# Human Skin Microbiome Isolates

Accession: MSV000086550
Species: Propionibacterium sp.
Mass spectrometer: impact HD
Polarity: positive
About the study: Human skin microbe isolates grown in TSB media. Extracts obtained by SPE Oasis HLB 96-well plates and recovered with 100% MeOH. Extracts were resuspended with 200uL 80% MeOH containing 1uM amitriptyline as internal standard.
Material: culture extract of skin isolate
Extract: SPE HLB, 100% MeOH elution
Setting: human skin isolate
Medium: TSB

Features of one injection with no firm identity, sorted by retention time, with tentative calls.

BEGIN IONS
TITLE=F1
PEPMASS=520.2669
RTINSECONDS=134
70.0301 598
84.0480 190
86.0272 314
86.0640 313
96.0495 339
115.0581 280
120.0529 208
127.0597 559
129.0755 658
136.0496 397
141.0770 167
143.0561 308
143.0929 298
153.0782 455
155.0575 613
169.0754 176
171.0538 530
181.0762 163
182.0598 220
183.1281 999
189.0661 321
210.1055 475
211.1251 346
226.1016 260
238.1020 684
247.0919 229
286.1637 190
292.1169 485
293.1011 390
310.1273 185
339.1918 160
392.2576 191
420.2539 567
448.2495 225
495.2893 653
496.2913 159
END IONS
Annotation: Low-mass fragments fit 143.0929 C5H11N4O+, 141.0770 C5H9N4O+.

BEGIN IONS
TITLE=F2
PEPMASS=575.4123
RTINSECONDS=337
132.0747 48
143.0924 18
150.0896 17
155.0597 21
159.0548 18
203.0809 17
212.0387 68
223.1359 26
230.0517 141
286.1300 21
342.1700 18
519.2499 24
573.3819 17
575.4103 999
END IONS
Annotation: Low-mass fragments fit 159.0548 C9H7N2O+, 143.0924 C5H11N4O+.

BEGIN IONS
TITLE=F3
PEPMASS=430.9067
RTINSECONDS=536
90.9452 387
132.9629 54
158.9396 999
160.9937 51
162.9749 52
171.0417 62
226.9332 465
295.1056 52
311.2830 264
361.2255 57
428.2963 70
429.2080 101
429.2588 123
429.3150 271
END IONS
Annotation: Likely inorganic or metal-containing ion. (p = 0.80)
